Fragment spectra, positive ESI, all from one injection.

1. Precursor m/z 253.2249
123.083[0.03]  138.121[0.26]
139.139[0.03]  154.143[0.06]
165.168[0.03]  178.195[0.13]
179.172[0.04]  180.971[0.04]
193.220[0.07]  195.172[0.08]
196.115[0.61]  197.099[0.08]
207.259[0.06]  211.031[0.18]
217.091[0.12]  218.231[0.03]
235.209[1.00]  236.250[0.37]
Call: Composition C15H29N2O+; not identified further. A better scan would help confirm this. Much of the strong signal is not assigned to this ion. Elutes at 10.8 min.

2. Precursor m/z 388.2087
112.096[0.15]  126.021[0.29]
141.082[0.13]  145.049[0.25] [C6H9O4+]
163.074[1.00] [C10H11O2+]  220.809[0.14]
221.815[0.13]  347.016[0.18]
Call: Tentative composition C22H30NO5+. (p = 0.71). Elutes at 10.8 min.

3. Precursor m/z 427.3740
101.059[0.68] [C5H9O2+]  111.043[1.00] [C6H7O2+]
129.054[0.41] [C6H9O3+]  135.898[0.03]
135.902[0.03]  145.992[0.04]
147.064[0.07] [C6H11O4+]  184.201[0.04]
197.077[0.04]  257.890[0.04]
314.191[0.04]  328.712[0.03]
328.732[0.03]
Call: Likely formula C26H50O4 ([M+H]+, ion C26H51O4+). Class: Fatty Acyls. (p = 0.99). Elutes at 11.0 min.
Candidates for C26H50O4 [M+H]+, with the chance of each: bis(8-methylnonyl) hexanedioate, CC(C)CCCCCCCOC(=O)CCCCC(=O)OCCCCCCCC(C)C 21% | didecyl hexanedioate, CCCCCCCCCCOC(=O)CCCCC(=O)OCCCCCCCCCC 8% | bis(5-methyl-2-propan-2-ylhexyl) hexanedioate, CC(C)CCC(COC(=O)CCCCC(=O)OCC(CCC(C)C)C(C)C)C(C)C 3% | other 68%

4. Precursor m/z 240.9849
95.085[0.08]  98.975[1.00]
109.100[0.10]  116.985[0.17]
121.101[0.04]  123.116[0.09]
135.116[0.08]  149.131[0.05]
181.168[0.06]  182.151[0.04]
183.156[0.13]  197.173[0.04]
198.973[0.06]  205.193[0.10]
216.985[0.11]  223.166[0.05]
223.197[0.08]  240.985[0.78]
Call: Not annotated. Elutes at 11.0 min.

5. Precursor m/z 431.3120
97.064[0.23] [C6H9O+]  98.984[1.00]
177.126[0.13] [C12H17O+]  208.951[0.30]
210.948[0.14]  215.140[0.03]
269.188[0.15] [C19H25O+]  297.219[0.11] [C21H29O+]
317.244[0.04] [C21H33O2+]  320.917[0.04]
343.013[0.04]  361.024[0.09]
367.296[0.25] [C26H39O+]  377.281[0.21] [C27H37O+]
395.291[0.93] [C27H39O2+]  413.302[0.34] [C27H41O3+]
416.238[0.04]  431.312[0.55] [C27H43O4+ precursor]
Call: Composition C27H43O4+; not identified further. Class: Steroids and steroid derivatives. (p = 0.99). Elutes at 11.2 min.

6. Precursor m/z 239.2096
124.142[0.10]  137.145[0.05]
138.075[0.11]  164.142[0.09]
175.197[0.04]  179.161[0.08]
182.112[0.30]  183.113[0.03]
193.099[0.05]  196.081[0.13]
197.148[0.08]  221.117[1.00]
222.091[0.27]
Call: Composition C14H27N2O+; not identified further. A better scan would help confirm this. Much of the strong signal is not assigned to this ion. Elutes at 11.4 min.

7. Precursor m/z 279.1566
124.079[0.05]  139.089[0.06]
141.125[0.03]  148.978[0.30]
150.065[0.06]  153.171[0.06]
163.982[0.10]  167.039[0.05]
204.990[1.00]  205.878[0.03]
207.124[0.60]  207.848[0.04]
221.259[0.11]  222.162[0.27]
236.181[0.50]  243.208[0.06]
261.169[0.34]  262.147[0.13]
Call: Tentative composition C16H23O4+. A better scan would help confirm this. Much of the strong signal is not assigned to this ion. Elutes at 11.7 min.

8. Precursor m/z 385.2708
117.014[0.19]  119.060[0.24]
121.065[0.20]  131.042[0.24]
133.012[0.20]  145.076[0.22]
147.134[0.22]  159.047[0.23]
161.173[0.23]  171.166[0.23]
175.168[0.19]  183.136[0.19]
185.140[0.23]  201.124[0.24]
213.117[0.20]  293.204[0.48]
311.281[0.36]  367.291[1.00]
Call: Composition C25H37O3+; not identified further. A better scan would help confirm this. Much of the strong signal is not assigned to this ion. Elutes at 12.0 min.

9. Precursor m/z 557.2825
98.984[0.10] [H4O4P+]  129.054[0.17] [C6H9O3+]
173.020[0.16] [C3H10O6P+]  185.132[0.06] [C14H17+]
199.147[0.06] [C15H19+]  211.146[0.05] [C16H19+]
213.162[0.10] [C16H21+]  227.179[0.07]
247.055[0.08] [C6H16O8P+]  269.224[0.22] [C20H29+]
283.240[0.09] [C21H31+]  293.224[0.40] [C22H29+]
311.234[0.69] [C22H31O+]  329.244[0.07] [C22H33O2+]
367.260[0.11] [C25H35O2+]  385.271[1.00] [C25H37O3+]
403.281[0.17] [C25H39O4+]  557.281[0.20] [C28H46O9P+ precursor]
Call: Likely the lipid LPG 22:6 (C28H45O9P, [M+H]+). (p = 0.84). Elutes at 12.0 min.

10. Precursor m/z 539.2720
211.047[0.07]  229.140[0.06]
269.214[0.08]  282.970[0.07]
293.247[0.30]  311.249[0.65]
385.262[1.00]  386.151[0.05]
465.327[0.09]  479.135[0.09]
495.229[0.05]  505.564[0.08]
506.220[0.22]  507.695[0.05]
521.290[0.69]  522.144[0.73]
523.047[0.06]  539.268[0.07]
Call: Tentative composition C28H44O8P+. Another ion of the same compound would help confirm this. Elutes at 12.1 min.

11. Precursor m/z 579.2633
176.991[0.05] [C3H7NaO5P+]  195.001[1.00] [C3H9NaO6P+]
212.999[0.10]  269.023[0.05]
351.214[0.17] [C20H31O5+]  385.271[0.20] [C25H37O3+]
407.254[0.03]  487.205[0.33] [C23H36O9P+]
505.216[0.19]  579.261[0.04] [C28H45NaO9P+ precursor]
Call: Likely the lipid LPG 22:6 (C28H45O9P, [M+Na]+). Another ion of the same compound would help confirm this. (p = 0.78). Elutes at 12.1 min.

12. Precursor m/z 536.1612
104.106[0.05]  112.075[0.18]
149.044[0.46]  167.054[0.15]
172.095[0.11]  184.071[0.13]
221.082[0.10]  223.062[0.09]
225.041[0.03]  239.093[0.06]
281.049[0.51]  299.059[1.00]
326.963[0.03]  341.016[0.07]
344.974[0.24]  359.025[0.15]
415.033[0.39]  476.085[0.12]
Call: Small ions: 172.095 C8H14NO3+, 149.044 C5H9O5+, 112.075 C6H10NO+, 104.106 C5H14NO+. Elutes at 12.2 min.

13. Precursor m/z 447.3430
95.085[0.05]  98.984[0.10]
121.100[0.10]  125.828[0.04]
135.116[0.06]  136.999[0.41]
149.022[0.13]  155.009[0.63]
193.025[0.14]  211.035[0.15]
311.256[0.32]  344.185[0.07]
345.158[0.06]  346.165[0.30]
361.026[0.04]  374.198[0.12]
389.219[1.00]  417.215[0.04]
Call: Small ions: 135.116 C10H15+, 121.100 C9H13+. Elutes at 12.3 min.

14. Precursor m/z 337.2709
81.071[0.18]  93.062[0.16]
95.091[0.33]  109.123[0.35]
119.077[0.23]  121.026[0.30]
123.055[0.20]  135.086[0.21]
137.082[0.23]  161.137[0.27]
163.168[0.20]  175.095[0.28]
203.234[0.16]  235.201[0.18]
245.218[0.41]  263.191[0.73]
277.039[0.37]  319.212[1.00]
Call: Composition C21H37O3+; not identified further. A better scan would help confirm this. Much of the strong signal is not assigned to this ion. Elutes at 12.5 min.

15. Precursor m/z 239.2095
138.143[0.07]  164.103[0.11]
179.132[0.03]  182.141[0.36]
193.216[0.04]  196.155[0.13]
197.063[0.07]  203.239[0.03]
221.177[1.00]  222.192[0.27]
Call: Composition C14H27N2O+; not identified further. A better scan would help confirm this. Elutes at 12.5 min.

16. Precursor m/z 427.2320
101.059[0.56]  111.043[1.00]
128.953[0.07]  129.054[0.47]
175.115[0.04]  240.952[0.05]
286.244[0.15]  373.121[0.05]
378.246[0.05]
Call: Small ions: 129.054 C6H9O3+, 111.043 C6H7O2+, 101.059 C5H9O2+. Ranked ion formulas (unconfirmed): C22H36ClN2O4+ 0.14. Elutes at 12.6 min.

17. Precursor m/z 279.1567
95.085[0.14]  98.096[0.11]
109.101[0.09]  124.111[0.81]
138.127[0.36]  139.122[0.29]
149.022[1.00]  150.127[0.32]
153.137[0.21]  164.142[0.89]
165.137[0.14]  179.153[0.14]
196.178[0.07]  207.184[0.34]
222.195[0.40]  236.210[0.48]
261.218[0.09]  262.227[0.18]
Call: Tentative composition C16H23O4+. Elutes at 12.7 min.

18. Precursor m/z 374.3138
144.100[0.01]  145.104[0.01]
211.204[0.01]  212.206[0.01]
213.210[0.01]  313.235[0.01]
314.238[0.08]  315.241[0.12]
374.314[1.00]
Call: Precursor loses C3H9N to 315.241. Small ions: 144.100 C7H14NO2+. Elutes at 13.1 min.

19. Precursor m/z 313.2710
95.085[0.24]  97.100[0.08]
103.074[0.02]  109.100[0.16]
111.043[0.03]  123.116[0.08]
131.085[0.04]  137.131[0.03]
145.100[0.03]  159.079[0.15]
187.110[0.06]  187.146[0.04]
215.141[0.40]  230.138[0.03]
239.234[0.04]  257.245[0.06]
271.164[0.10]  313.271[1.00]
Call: Tentative composition C19H37O3+. This spectrum alone may not be enough to confirm it. Elutes at 13.2 min.

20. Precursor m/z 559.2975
98.984[0.05] [H4O4P+]  133.085[0.15] [C6H13O3+]
145.099[0.05]  159.116[0.06] [C12H15+]
161.132[0.04]  173.020[0.08] [C3H10O6P+]
187.147[0.05] [C14H19+]  201.162[0.05] [C15H21+]
215.178[0.05] [C16H23+]  233.187[0.08]
247.053[0.06]  277.214[0.13] [C18H29O2+]
295.240[0.17] [C22H31+]  313.250[0.24] [C22H33O+]
331.261[0.07] [C22H35O2+]  369.275[0.13]
387.286[1.00] [C25H39O3+]  559.291[0.06]
Call: Tentatively the lipid LPG 22:5 (C28H47O9P, [M+H]+). (p = 0.55). Elutes at 13.3 min.

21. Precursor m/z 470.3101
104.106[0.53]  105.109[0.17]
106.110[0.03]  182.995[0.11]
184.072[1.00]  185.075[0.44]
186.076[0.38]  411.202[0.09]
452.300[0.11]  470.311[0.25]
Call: Precursor loses H2O to 452.300. Small ions: 104.106 C5H14NO+. Possible markers: 104.106 (choline). Elutes at 13.3 min.

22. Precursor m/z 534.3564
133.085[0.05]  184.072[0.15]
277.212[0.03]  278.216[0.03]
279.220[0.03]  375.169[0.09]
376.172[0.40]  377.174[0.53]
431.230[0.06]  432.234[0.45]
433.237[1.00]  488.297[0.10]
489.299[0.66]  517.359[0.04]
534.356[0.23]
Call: Precursor loses C2H7N to 489.299. Small ions: 133.085 C6H13O3+. Ranked ion formulas (unconfirmed): C31H52NO4S+ 0.25. Elutes at 13.4 min.

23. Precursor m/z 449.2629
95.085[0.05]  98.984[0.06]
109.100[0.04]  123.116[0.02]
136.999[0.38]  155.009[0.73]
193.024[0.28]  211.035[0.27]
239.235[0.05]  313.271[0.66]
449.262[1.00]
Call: Small ions: 109.100 C8H13+, 95.085 C7H11+. Ranked ion formulas (unconfirmed): C22H42O7P+ 0.26. Elutes at 13.4 min.

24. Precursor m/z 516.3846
104.106[0.08]  121.064[0.22] [C8H9O+]
133.085[0.36]  146.980[1.00]
147.079[0.06] [C10H11O+]  165.090[0.28] [C10H13O2+]
177.110[0.10]  184.072[0.07]
209.115[0.10] [C12H17O3+]  233.188[0.14] [C16H25O+]
277.214[0.22] [C18H29O2+]  311.256[0.68] [C19H35O3+]
333.237[0.04]  359.204[0.25] [C18H31O7+]
457.229[0.40]  460.263[0.13]
471.327[0.05] [C26H47O7+]  516.383[0.06] [C28H54NO7+ precursor]
Call: Tentative composition C28H54NO7+. This spectrum alone may not be enough to confirm it. (p = 0.61). Elutes at 13.5 min.
Candidates for C28H50O7 [M+NH4]+, with the chance of each: CCCCCCCCCCc1ccc(OCCOCCOCCOCCOCCOCCO)cc1 10% | other 90%

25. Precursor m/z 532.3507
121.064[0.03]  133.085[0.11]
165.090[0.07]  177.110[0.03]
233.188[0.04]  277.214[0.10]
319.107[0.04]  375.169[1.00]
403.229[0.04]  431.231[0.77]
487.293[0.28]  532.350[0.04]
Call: Small ions: 133.085 C6H13O3+. Ranked ion formulas (unconfirmed): C31H51NO4P+ 0.17. Elutes at 13.6 min.

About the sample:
Organism: Mus musculus
Sample metadata: method: LC-MS/MS lipidomics, HSS T3 column, Velos Orbitrap, positive mode; material: lung; strain: C57BL/6J
Study: Lipidomics reveals dramatic lipid compositional changes in the maturing postnatal lung
MassIVE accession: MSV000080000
